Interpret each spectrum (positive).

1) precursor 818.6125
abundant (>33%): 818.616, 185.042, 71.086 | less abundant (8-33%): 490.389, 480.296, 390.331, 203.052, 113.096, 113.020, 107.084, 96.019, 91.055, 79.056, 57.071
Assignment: Small ions: 96.019 C3H2N3O+, 91.055 C7H7+, 71.086 C5H11+, 57.071 C4H9+. Commonly read as 91.055 (benzyl or tropylium), though other structures fit. It comes off at 11.8 min.

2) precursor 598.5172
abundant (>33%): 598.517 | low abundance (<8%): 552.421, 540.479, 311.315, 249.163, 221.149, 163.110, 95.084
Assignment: Ion formula probably C37H69NNaO3+. Another ion of the same compound would help confirm this. It comes off at 11.7 min.

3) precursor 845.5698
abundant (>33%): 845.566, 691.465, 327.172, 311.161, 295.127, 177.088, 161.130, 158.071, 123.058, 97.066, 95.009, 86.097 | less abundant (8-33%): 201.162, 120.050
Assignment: Small ions: 158.071 C9H8N3+, 97.066 C6H9O+, 86.097 C5H12N+. Commonly read as 86.097 (leucine or isoleucine immonium), though other structures fit. It comes off at 11.8 min.

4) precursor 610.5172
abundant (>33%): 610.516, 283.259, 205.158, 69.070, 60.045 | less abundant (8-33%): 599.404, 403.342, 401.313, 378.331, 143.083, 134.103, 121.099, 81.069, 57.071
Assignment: Ion formula probably C38H69NNaO3+. Another ion of the same compound would help confirm this. It comes off at 11.7 min.

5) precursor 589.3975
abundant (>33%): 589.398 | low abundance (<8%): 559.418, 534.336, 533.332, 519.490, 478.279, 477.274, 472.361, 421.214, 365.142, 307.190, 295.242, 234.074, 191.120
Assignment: C33H57N4OS2+; most likely C33H56N4OS2 as [M+H]+. No structure assigned. It comes off at 11.7 min.
Structure candidates for C33H56N4OS2 [M+H]+, most likely first: CCCCCCCCSc1nc(Nc2cc(C(C)(C)C)c(O)c(C(C)(C)C)c2)nc(SCCCCCCCC)n1 46%; CCCCCCCCSc1nc(SCCCCCCCC)nc(N(O)c2cc(C(C)(C)C)cc(C(C)(C)C)c2)n1 4%; CCCCCCCCSc1nc(Nc2ccc(C(C)(C)C)cc2O)nc(SCCCCCCC(C)C(C)(C)C)n1 4%; CCCCCCCCSc1nc(Nc2cc(C(C)(C)C)c(O)cc2C(C)(C)C)nc(SCCCCCCCC)n1 3%; CCCCCCCCSc1nc(SCCCCCCCC)nc(-c2cc(C(C)(C)C)c(O)c(C(C)(C)C)c2N)n1 3%; not listed 40%
Peak formulas, by exact mass: 191.120 C8H19N2OS+; 295.242 C22H31+; 307.190 C19H23N4+; 477.274 C25H41N4OS2+; 533.332 C29H49N4OS2+ (loss of C4H8); 589.398 C33H57N4OS2+ precursor

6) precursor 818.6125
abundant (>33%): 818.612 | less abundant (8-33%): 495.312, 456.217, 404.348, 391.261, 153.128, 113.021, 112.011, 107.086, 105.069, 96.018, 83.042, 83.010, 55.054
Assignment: Small ions: 107.086 C8H11+, 96.018 C3H2N3O+, 55.054 C4H7+. It comes off at 11.7 min.

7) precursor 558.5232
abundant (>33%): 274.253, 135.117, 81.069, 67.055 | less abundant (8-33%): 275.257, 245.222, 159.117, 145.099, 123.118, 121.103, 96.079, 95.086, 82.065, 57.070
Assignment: Ion formula probably C37H68NO2+. This scan alone may not settle the call. It comes off at 11.7 min.
Peak formulas, by exact mass: 57.070 C4H9+; 67.055 C5H7+; 81.069 C6H9+; 82.065 C5H8N+; 95.086 C7H11+; 123.118 C9H15+; 135.117 C10H15+; 159.117 C12H15+; 274.253 C19H32N+

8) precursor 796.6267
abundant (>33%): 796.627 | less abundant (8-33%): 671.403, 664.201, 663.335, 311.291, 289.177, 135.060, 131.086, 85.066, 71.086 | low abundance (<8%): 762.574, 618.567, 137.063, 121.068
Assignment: Small ions: 131.086 C10H11+, 85.066 C5H9O+, 71.086 C5H11+. It comes off at 11.7 min.

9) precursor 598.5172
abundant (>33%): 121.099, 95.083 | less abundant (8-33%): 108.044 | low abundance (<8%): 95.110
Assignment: Ion formula probably C37H69NNaO3+. Another ion of the same compound would help confirm this. It comes off at 11.7 min.
Peak formulas, by exact mass: 108.044 C6H6NO+

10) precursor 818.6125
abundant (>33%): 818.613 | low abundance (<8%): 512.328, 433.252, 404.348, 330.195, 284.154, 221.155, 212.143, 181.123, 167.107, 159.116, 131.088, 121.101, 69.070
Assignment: Small ions: 167.107 C10H15O2+, 159.116 C12H15+, 121.101 C9H13+, 69.070 C5H9+. It comes off at 11.7 min.

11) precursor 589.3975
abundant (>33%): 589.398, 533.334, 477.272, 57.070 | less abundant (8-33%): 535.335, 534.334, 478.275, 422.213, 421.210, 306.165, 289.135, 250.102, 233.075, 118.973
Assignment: Tentatively CCCCCCCCSc1nc(Nc2cc(C(C)(C)C)c(O)c(C(C)(C)C)c2)nc(SCCCCCCCC)n1 (C33H56N4OS2, [M+H]+). Class: Thioethers. It comes off at 11.7 min.
Structure candidates for C33H56N4OS2 [M+H]+, most likely first: CCCCCCCCSc1nc(Nc2cc(C(C)(C)C)c(O)c(C(C)(C)C)c2)nc(SCCCCCCCC)n1 68%; not listed 32%
Peak formulas, by exact mass: 57.070 C4H9+; 118.973 C2H3N2S2+; 233.075 C12H13N2OS+; 250.102 C12H16N3OS+; 289.135 C16H21N2OS+; 306.165 C16H24N3OS+; 421.210 C21H33N4OS2+; 477.272 C25H41N4OS2+; 533.334 C29H49N4OS2+ (loss of C4H8); 589.398 C33H57N4OS2+ precursor

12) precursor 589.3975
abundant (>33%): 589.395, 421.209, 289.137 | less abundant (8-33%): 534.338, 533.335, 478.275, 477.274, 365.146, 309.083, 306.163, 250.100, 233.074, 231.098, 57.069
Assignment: Tentatively CCCCCCCCSc1nc(Nc2cc(C(C)(C)C)c(O)c(C(C)(C)C)c2)nc(SCCCCCCCC)n1 (C33H56N4OS2, [M+H]+). Class: Thioethers. It comes off at 11.8 min.
Structure candidates for C33H56N4OS2 [M+H]+, most likely first: CCCCCCCCSc1nc(Nc2cc(C(C)(C)C)c(O)c(C(C)(C)C)c2)nc(SCCCCCCCC)n1 70%; not listed 30%
Peak formulas, by exact mass: 57.069 C4H9+; 231.098 C10H19N2S2+; 233.074 C12H13N2OS+; 250.100 C12H16N3OS+; 289.137 C16H21N2OS+; 306.163 C16H24N3OS+; 309.083 C13H17N4OS2+; 365.146 C17H25N4OS2+; 421.209 C21H33N4OS2+; 477.274 C25H41N4OS2+; 533.335 C29H49N4OS2+ (loss of C4H8); 589.395 C33H57N4OS2+ precursor

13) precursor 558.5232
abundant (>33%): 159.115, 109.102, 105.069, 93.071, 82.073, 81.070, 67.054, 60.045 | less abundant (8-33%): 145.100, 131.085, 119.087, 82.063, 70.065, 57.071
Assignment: Ion formula probably C37H68NO2+. This scan alone may not settle the call. It comes off at 11.7 min.
Structure candidates, most likely first: CCCCCCCCCCCCCCCCCC(=O)NC(C)(CO)CCc1ccc(CCCCCCCC)cc1 as [M+H]+ (in silico) 4%; CCCCCCCCCC(=O)OC1CCC2(C)C(=CCC3C2CCC2(C)C(C(C)CCCC(C)C)CCC32)C1 as [M+NH4]+ 3%; CC(C)CCCC(C)C1CCC2C3CC=C4CC(OCCCCCCCCCC=O)CCC4(C)C3CCC12C as [M+NH4]+ 3%; not listed 90%
Peak formulas, by exact mass: 57.071 C4H9+; 60.045 C2H6NO+; 67.054 C5H7+; 70.065 C4H8N+; 81.070 C6H9+; 109.102 C8H13+; 131.085 C10H11+; 145.100 C11H13+

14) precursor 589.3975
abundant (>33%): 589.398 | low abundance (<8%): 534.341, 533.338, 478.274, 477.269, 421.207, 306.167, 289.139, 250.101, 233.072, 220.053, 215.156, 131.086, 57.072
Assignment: Tentatively CCCCCCCCSc1nc(Nc2cc(C(C)(C)C)c(O)c(C(C)(C)C)c2)nc(SCCCCCCCC)n1 (C33H56N4OS2, [M+H]+). Class: Thioethers. It comes off at 11.8 min.
Structure candidates for C33H56N4OS2 [M+H]+, most likely first: CCCCCCCCSc1nc(Nc2cc(C(C)(C)C)c(O)c(C(C)(C)C)c2)nc(SCCCCCCCC)n1 69%; not listed 31%
Peak formulas, by exact mass: 131.086 C10H11+; 220.053 C10H10N3OS+; 233.072 C15H9N2O+; 250.101 C12H16N3OS+; 289.139 C13H25N2OS2+; 306.167 C13H28N3OS2+; 421.207 C21H33N4OS2+; 477.269 C25H41N4OS2+; 534.341 C29H50N4OS2+•; 589.398 C33H57N4OS2+ precursor

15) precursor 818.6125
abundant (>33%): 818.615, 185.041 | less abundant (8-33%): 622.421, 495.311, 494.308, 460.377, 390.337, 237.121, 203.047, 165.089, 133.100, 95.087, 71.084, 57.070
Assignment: Small ions: 133.100 C10H13+, 57.070 C4H9+. It comes off at 11.7 min.

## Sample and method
Source: Tunicata
Acquired on: 6545 Q-TOF LC/MS
Preparation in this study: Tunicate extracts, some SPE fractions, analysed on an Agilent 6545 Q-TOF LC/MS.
Method: Agilent 6545 Q-TOF LC/MS
Material: tunicate
Study: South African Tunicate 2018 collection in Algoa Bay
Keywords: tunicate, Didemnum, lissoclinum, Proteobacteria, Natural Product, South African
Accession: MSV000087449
